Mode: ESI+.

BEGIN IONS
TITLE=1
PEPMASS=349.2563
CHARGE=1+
67.0546 22 C5H7+
81.0700 43 C6H9+
83.0856 21 C6H11+
93.0699 32 C7H9+
95.0855 37 C7H11+
107.0855 30 C8H11+
109.1012 22 C8H13+
121.1012 53
133.1012 20
135.1167 50 C10H15+
147.1168 21 C11H15+
149.1326 25 C11H17+
164.0706 29
224.0918 100
259.2053 21 C18H27O+ loss of H10O5
277.2158 93 C18H29O2+ loss of H8O4
278.2191 20
295.2262 37 C18H31O3+ loss of 3 H2O
END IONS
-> Ion C18H37O6+, likely [M+H]+ of C18H36O6; structure open. Likely class: Fatty Acyls. Estimated probability 0.96. RT 2.9 min.
Chance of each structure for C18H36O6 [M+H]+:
  9,10,12,13-Tetrahydroxyoctadecanoic acid, CCCCCC(O)C(O)CC(O)C(O)CCCCCCCC(=O)O: 0.19
  O=C(O)CCCCCCCC(O)CCC(O)C(O)CCCCCO (in silico): 0.05
  none of these: 0.76

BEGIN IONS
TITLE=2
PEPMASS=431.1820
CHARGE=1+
70.0654 100 C4H8N+
72.0810 8 C4H10N+
84.0809 18 C5H10N+
86.0966 19 C5H12N+
95.0854 8 C7H11+
116.0706 11 C5H10NO2+
120.0808 11 C8H10N+
178.0861 21 C10H12NO2+
180.1018 12 C10H14NO2+
192.1019 48 C11H14NO2+
210.1125 79 C11H16NO3+
211.1159 9
220.0967 19 C12H14NO3+
238.1074 60 C12H16NO4+
239.1106 12
263.1388 38 C14H19N2O3+
266.1017 27 C13H16NO5+
403.1868 32 C21H27N2O6+ loss of CO
END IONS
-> Ion formula probably C22H27N2O7+. Estimated probability 0.70. RT 2.8 min.

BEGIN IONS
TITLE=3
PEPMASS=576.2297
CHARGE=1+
70.0655 14 C4H8N+
72.0811 7 C4H10N+
84.0808 12 C5H10N+
86.0965 13 C5H12N+
95.0856 6 C7H11+
109.1010 4 C8H13+
116.0709 11 C5H10NO2+
120.0809 7 C8H10N+
126.0219 100 C2H8NO3S+
136.0755 4 C8H10NO+
159.1169 6 C12H15+
180.1016 16 C10H14NO2+
184.0731 9
335.2365 11 C24H31O+
353.2459 9 C24H33O2+
460.2506 5 C22H38NO9+
478.2606 5 C26H40NO5S+ loss of H2O4S
496.2713 5 C26H42NO6S+ loss of SO3
END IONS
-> Ion formula probably C26H42NO9S2+. This ion alone may not settle the call. Estimated probability 0.73. RT 2.9 min.

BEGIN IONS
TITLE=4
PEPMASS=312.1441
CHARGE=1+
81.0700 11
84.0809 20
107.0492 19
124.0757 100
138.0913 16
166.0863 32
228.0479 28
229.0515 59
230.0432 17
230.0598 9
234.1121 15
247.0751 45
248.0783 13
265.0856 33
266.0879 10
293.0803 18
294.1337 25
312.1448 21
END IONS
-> Reads as metal adduct ion. Estimated probability 0.59. RT 2.6 min.

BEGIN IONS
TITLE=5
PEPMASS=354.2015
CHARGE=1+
70.0654 16 C4H8N+
81.0701 21 C6H9+
84.0809 66 C5H10N+
86.0965 16 C5H12N+
93.0699 14 C7H9+
95.0493 15 C6H7O+
95.0854 19 C7H11+
107.0855 17 C8H11+
109.1011 16 C8H13+
121.1015 16
123.1168 14 C9H15+
134.0964 100 C9H12N+
139.0502 27 C6H7N2O2+
145.1011 12 C11H13+
177.0665 13 C9H9N2O2+
194.1171 14 C11H16NO2+
222.1127 22 C12H16NO3+
354.2000 18 precursor
END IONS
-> Ion formula probably C17H28N3O5+. This ion alone may not settle the call. Estimated probability 0.75. RT 2.7 min.

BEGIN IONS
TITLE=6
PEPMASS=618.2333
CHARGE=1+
140.0705 5 C7H10NO2+
148.0038 100
148.0756 5 C9H10NO+
287.1386 6
289.1538 3
337.2520 4
359.2342 4
377.2449 3
395.2555 29
396.2588 7
464.2682 4
484.2480 17
485.2522 5
502.2588 19
503.2622 6
520.2697 23 C26H43NNaO6S+ loss of H2O4S
521.2724 7
538.2804 5 C26H45NNaO7S+ loss of SO3
END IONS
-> Tentatively 3-Sulfocholyltaurine, CC(CCC(=O)NCCS(=O)(=O)O)C1CCC2C3C(O)CC4CC(OS(=O)(=O)O)CCC4(C)C3CC(O)C12C or a related isomer (C26H45NO10S2, [M+Na]+). Estimated probability 0.52. RT 3.0 min.
Chance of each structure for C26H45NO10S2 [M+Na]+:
  3-Sulfocholyltaurine, CC(CCC(=O)NCCS(=O)(=O)O)C1CCC2C3C(O)CC4CC(OS(=O)(=O)O)CCC4(C)C3CC(O)C12C: 0.14
  CC(CCC(=O)NCCS(=O)(=O)O)C1CCC2C3C(OS(=O)(=O)O)CC4CC(O)CCC4(C)C3CC(O)C12C: 0.09
  CC(CCC(=O)NCCS(=O)(=O)O)C1CCC2C3C(OS(=O)(=O)O)C(O)C4CC(O)CCC4(C)C3CCC12C: 0.07
  none of these: 0.70

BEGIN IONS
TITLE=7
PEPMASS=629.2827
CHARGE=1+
70.0654 76 C4H8N+
72.0811 37 C4H10N+
84.0809 49 C5H10N+
86.0964 49 C5H12N+
110.0713 25
116.0707 49 C5H10NO2+
120.0808 22 C8H10N+
126.0219 76 C2H8NO3S+
180.1010 27 C10H14NO2+
208.0647 28 C7H14NO4S+
317.2275 32
335.2364 100
460.2505 83 C22H38NO9+
461.2560 23
478.2620 86
479.2668 24
496.2721 53
514.2838 30 C23H48NO7S2+
END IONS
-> Ion formula probably C26H49N2O11S2+. Estimated probability 0.62. RT 2.7 min.

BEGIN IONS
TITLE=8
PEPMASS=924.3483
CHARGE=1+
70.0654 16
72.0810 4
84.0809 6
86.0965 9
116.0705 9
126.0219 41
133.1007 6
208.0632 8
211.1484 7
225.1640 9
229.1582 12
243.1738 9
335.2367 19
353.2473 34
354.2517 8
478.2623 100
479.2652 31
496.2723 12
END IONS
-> Small ions: 116.0705 C5H10NO2+, 86.0965 C5H12N+, 84.0809 C5H10N+, 70.0654 C4H8N+. No formula scored well. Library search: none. RT 2.9 min.

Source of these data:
Species: Mus musculus
MS platform: Q Exactive
Preparation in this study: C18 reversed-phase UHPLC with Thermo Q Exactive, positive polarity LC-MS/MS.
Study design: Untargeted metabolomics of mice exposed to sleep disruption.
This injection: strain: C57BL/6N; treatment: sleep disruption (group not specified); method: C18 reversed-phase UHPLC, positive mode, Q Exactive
Dataset: ONR MouseStudy
Tags: Sleep disruption
